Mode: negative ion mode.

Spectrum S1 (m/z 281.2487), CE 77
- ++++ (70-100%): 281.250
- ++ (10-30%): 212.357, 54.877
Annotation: Composition C18H33O2-; not identified further. A better scan would help confirm this. It comes off at 19.2 min.

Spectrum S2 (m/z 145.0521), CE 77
- ++++ (70-100%): 118.041 [C6H4N3- (HCN lost)]
- +++ (30-70%): 145.052 [C7H5N4- (precursor)], 64.019 [C4H2N- (C3H3N3 lost)]
Annotation: Ion C7H5N4-, likely [M-H]- of C7H6N4; structure open. It comes off at 19.2 min.

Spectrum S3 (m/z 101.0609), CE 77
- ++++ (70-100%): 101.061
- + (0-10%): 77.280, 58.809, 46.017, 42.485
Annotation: Composition C5H9O2-; not identified further. A better scan would help confirm this. It comes off at 19.2 min.

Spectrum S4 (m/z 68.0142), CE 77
- ++++ (70-100%): 68.014 [C3H2NO- (precursor)]
- +++ (30-70%): 50.004 [C3N- (H2O lost)]
- + (0-10%): 50.025
Annotation: Ion C3H2NO-, likely [M-H]- of C3H3NO; structure open. It comes off at 19.2 min.

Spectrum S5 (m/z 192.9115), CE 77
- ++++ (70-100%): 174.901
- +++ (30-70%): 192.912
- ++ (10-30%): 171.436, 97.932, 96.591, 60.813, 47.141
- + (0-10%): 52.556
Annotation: Reads as inorganic or metal-containing ion. A better scan would help confirm this. It comes off at 19.2 min.

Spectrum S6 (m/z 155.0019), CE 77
- ++++ (70-100%): 76.970 [CHO2S- (C2H6O3 lost)]
- +++ (30-70%): 66.010, 59.014 [C2H3O2- (CH4O3S lost)], 48.956
- ++ (10-30%): 90.940
Annotation: Ion formula probably C3H7O5S-. It comes off at 19.2 min.

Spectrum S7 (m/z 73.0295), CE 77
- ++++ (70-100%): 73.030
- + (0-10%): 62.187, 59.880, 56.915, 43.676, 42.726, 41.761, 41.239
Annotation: Composition C3H5O2-; not identified further. A better scan would help confirm this. It comes off at 19.2 min.

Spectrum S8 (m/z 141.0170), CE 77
- ++++ (70-100%): 59.014 [C2H3O2- (C2H3NaO2 lost)]
Annotation: Ion formula probably C4H6NaO4-. Another ion of the same compound would help confirm this. It comes off at 19.2 min.

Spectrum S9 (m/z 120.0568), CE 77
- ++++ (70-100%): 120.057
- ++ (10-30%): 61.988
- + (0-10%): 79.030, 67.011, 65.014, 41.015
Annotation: Composition C6H6N3-; not identified further. The spectrum may be mixed. It comes off at 19.2 min.

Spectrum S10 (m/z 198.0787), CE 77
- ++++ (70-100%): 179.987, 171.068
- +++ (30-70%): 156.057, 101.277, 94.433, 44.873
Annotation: Ion C10H8N5-, likely [M-H]- of C10H9N5; structure open. Some main peaks are unassigned, so the spectrum may be mixed. It comes off at 19.2 min.

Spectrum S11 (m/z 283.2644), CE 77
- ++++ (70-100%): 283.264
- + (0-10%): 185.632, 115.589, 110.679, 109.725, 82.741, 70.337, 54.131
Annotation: Ion formula probably C18H35O2-. A better scan would help confirm this. It comes off at 19.2 min.

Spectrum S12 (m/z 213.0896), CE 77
- ++++ (70-100%): 213.089 [C10H9N6- (precursor)], 171.068 [C9H7N4- (CH2N2 lost)]
- +++ (30-70%): 186.078 [C9H8N5- (HCN lost)], 66.010, 65.015 [C3HN2- (C7H8N4 lost)], 55.081
Annotation: Ion C10H9N6-, likely [M-H]- of C10H10N6; structure open. It comes off at 19.2 min.

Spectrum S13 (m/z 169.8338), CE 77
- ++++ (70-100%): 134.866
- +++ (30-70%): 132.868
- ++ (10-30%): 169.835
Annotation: Reads as inorganic or metal-containing ion. A better scan would help confirm this. It comes off at 19.2 min.

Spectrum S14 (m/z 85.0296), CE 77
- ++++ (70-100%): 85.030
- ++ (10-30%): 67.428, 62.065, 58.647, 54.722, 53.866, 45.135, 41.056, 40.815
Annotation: Ion formula probably C4H5O2-. A better scan would help confirm this. Some main peaks are unassigned, so the spectrum may be mixed. It comes off at 19.2 min.

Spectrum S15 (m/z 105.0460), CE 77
- ++++ (70-100%): 105.046 [C6H5N2- (precursor)]
- +++ (30-70%): 40.019 [C2H2N- (C4H3N lost)]
- ++ (10-30%): 64.019 [C4H2N- (C2H3N lost)], 63.172, 58.307
Annotation: Composition C6H5N2-; not identified further. It comes off at 19.3 min.

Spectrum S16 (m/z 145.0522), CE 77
- ++++ (70-100%): 118.041 [C6H4N3- (HCN lost)]
- +++ (30-70%): 145.052 [C7H5N4- (precursor)]
- ++ (10-30%): 112.489, 56.703, 55.571, 51.023 [C4H3- (C3H2N4 lost)]
Annotation: Ion C7H5N4-, likely [M-H]- of C7H6N4; structure open. A better scan would help confirm this. It comes off at 19.3 min.

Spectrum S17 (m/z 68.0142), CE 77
- ++++ (70-100%): 68.014 [C3H2NO- (precursor)], 50.004 [C3N- (H2O lost)]
- + (0-10%): 65.999, 63.367, 55.110, 50.650
Annotation: Ion C3H2NO-, likely [M-H]- of C3H3NO; structure open. A better scan would help confirm this. It comes off at 19.3 min.

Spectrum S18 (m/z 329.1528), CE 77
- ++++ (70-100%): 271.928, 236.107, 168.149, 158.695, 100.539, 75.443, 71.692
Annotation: Ion formula probably C17H26ClO4-. Some main peaks are unassigned, so the spectrum may be mixed. It comes off at 19.3 min.

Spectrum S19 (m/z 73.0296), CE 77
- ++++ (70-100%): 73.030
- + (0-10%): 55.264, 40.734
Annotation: Ion formula probably C3H5O2-. A better scan would help confirm this. It comes off at 19.3 min.

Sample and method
Organism: Escherichia coli
Mass spectrometer: Thermo Orbitrap Exploris 240
Preparation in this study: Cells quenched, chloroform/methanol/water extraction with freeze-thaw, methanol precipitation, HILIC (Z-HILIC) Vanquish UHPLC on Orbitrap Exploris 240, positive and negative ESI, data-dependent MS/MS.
Sample: material: bacterial cell pellet; dose: 4x MIC; strain: clinical isolate; time: 2 h
Data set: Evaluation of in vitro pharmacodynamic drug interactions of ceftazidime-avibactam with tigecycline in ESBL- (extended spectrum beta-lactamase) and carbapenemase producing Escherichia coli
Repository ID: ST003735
